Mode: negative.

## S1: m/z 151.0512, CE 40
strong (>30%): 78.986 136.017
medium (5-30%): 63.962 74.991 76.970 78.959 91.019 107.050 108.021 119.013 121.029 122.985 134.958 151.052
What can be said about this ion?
Composition C7H7N2O2-; not identified further. The spectrum may be mixed. RT = 194 s

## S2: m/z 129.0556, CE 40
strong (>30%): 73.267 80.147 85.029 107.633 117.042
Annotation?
Ion formula probably C6H9O3-. This scan alone may not settle the call. The spectrum may be mixed. RT = 188 s

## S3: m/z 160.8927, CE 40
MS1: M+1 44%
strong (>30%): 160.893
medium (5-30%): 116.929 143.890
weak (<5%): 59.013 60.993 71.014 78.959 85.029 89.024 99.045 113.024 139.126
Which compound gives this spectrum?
Not annotated. RT = 183 s

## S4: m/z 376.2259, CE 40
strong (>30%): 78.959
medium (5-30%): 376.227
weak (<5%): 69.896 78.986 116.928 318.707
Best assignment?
Ion formula probably C18H35NO5P-. RT = 182 s.
Fragment ions: 78.959 = O3P- | 376.227 = C18H35NO5P- (precursor)

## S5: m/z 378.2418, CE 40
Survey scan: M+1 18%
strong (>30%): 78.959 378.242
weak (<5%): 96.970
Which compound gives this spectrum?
Likely the lipid SPBP 18:1;O2 (C18H38NO5P, [M-H]-). RT = 189 s.
Fragment ions: 78.959 = O3P- | 378.242 = C18H37NO5P- (precursor)

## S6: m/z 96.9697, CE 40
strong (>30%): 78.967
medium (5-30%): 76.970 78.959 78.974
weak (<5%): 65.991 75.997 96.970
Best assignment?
Likely inorganic or metal-containing ion. RT = 178 s

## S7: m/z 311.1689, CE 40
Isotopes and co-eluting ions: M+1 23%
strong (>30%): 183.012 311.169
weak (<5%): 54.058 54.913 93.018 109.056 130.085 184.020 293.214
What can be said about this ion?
[M-H]- of C17H28O3S; a weak lead is C11-LAS, CCCCCCC(CCCC)c1ccc(S(=O)(=O)O)cc1 or something close to it. RT = 192 s.
Fragment ions: 183.012 = C8H7O3S- | 184.020 = C8H8O3S-• | 311.169 = C17H27O3S- (precursor)
Candidates for C17H28O3S [M-H]-, with the chance of each: 0.20 4-undecan-3-ylbenzenesulfonic acid, CCCCCCCCC(CC)c1ccc(S(=O)(=O)O)cc1 | 0.10 4-undecylbenzenesulfonic acid, CCCCCCCCCCCc1ccc(S(=O)(=O)O)cc1 | 0.09 C11-LAS, CCCCCCC(CCCC)c1ccc(S(=O)(=O)O)cc1 | 0.03 4-undecan-2-ylbenzenesulfonic acid, CCCCCCCCCC(C)c1ccc(S(=O)(=O)O)cc1 | 0.58 none of these

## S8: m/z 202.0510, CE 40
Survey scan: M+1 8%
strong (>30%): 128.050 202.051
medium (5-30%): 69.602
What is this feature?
Ion formula probably C11H8NO3-. This scan alone may not settle the call. RT = 189 s.
Fragment ions: 128.050 = C9H6N- loss of C2H2O3 | 202.051 = C11H8NO3- (precursor)
Candidates for C11H9NO3 [M-H]-, with the chance of each: 0.13 Quininic acid, COc1ccc2nccc(C(=O)O)c2c1 | 0.87 none of these

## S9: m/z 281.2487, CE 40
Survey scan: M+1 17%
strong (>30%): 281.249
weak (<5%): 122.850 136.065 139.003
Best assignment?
Composition C18H33O2-; not identified further. RT = 185 s

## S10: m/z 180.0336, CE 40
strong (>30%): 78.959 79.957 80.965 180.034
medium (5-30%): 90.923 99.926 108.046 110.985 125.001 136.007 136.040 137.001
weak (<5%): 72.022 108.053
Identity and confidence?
Not annotated. The spectrum may be mixed. RT = 185 s

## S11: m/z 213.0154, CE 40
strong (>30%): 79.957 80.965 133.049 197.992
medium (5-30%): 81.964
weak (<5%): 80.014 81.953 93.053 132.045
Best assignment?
Ion formula probably C7H5N2O6-. The call may need more than this one scan. Much of the strong signal is not assigned to this ion. The spectrum may be mixed. RT = 182 s

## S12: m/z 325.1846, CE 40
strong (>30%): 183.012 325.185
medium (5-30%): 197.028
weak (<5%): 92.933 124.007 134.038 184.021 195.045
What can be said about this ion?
[M-H]- of C18H30O3S; a weak lead is 4-dodecan-6-ylbenzenesulfonic acid, CCCCCCC(CCCCC)c1ccc(S(=O)(=O)O)cc1 or something close to it. Likely class: Benzene and substituted derivatives. RT = 191 s.
Fragment ions: 183.012 = C8H7O3S- | 197.028 = C9H9O3S- | 325.185 = C18H29O3S- (precursor)
Candidates for C18H30O3S [M-H]-, with the chance of each: 0.30 4-dodecan-3-ylbenzenesulfonic acid, CCCCCCCCCC(CC)c1ccc(S(=O)(=O)O)cc1 | 0.09 4-dodecan-2-ylbenzenesulfonic acid, CCCCCCCCCCC(C)c1ccc(S(=O)(=O)O)cc1 | 0.03 4-dodecan-6-ylbenzenesulfonic acid, CCCCCCC(CCCCC)c1ccc(S(=O)(=O)O)cc1 | 0.03 4-(4,6,8-trimethylnonan-3-yl)benzenesulfonic acid, CCC(c1ccc(S(=O)(=O)O)cc1)C(C)CC(C)CC(C)C | 0.55 none of these

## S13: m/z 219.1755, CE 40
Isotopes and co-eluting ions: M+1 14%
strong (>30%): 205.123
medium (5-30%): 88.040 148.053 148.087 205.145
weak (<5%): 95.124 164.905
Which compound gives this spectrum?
Ion formula probably C15H23O-. This scan alone may not settle the call. Much of the strong signal is not assigned to this ion. RT = 192 s

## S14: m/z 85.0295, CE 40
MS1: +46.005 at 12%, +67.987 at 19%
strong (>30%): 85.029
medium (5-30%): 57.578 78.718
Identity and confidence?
Composition C4H5O2-; not identified further. This scan alone may not settle the call. RT = 191 s

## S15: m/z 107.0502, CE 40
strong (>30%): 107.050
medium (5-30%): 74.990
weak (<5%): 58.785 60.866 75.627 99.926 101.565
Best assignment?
Ion formula probably C7H7O-. Possibly formed in the source. RT = 183 s

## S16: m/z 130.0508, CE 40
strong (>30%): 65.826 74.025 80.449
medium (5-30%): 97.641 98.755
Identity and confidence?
Composition C5H8NO3-; not identified further. This scan alone may not settle the call. RT = 181 s

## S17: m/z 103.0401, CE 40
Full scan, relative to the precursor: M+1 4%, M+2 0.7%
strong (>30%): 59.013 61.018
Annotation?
Composition C4H7O3-; not identified further. This scan alone may not settle the call. Much of the strong signal is not assigned to this ion. RT = 193 s

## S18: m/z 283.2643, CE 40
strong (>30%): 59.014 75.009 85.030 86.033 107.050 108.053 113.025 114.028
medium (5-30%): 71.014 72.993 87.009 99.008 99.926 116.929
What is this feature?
Ion formula probably C18H35O2-. This scan alone may not settle the call. Much of the strong signal is not assigned to this ion. The spectrum may be mixed. RT = 188 s

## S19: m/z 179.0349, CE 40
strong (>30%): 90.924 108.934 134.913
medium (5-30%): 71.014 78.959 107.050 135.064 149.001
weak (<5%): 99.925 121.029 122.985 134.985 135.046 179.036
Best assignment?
Likely formula C9H8O4 ([M-H]-, ion C9H7O4-). Much of the strong signal is not assigned to this ion. The spectrum may be mixed. RT = 179 s

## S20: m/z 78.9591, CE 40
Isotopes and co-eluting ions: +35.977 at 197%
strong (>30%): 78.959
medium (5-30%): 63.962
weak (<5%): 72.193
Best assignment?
Composition O3P-; not identified further. Possibly formed in the source. RT = 187 s

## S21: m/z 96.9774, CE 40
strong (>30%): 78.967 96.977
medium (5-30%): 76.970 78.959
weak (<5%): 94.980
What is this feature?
Likely inorganic or metal-containing ion. The spectrum may be mixed. RT = 182 s

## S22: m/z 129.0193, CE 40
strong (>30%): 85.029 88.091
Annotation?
Likely formula C5H6O4 ([M-H]-, ion C5H5O4-). This scan alone may not settle the call. The spectrum may be mixed. RT = 181 s.
Fragment ions: 85.029 = C4H5O2- loss of CO2
Candidates for C5H6O4 [M-H]-, with the chance of each: 0.30 Itaconic acid, C=C(CC(=O)O)C(=O)O | 0.06 Citraconic acid, CC(=CC(=O)O)C(=O)O | 0.64 none of these

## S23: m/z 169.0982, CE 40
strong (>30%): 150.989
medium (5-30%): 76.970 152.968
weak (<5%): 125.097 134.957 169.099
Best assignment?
Ion formula probably C8H13N2O2-. Another ion of the same compound would help confirm this. Much of the strong signal is not assigned to this ion. The spectrum may be mixed. RT = 190 s

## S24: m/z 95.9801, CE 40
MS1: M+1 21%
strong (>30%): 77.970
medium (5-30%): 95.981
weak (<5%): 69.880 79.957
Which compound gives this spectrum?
Likely inorganic or metal-containing ion. RT = 178 s

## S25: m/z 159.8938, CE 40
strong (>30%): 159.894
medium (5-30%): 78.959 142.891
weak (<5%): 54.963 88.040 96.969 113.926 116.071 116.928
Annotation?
Likely inorganic or metal-containing ion. RT = 185 s

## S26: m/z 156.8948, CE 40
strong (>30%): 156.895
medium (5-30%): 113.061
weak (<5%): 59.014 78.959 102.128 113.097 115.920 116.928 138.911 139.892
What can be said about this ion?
Likely inorganic or metal-containing ion. The spectrum may be mixed. RT = 191 s

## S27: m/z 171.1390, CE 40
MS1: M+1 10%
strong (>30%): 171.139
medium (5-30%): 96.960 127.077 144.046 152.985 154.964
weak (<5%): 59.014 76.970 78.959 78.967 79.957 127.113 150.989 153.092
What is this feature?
Likely formula C10H20O2 ([M-H]-, ion C10H19O2-). RT = 190 s

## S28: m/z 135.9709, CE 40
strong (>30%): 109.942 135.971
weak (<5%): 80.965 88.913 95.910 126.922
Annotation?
Likely inorganic or metal-containing ion. The spectrum may be mixed. RT = 185 s

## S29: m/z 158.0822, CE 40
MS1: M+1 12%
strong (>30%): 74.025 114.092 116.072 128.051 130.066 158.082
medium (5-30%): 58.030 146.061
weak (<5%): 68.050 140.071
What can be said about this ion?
Likely formula C7H13NO3 ([M-H]-, ion C7H12NO3-). RT = 181 s

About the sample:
Mass spectrometer: Thermo Q Exactive HF-X Orbitrap
Study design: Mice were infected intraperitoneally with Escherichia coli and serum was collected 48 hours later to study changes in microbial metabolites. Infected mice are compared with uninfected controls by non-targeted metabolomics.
Run type: pooled QC
Method: negative ion data-dependent MS/MS
Run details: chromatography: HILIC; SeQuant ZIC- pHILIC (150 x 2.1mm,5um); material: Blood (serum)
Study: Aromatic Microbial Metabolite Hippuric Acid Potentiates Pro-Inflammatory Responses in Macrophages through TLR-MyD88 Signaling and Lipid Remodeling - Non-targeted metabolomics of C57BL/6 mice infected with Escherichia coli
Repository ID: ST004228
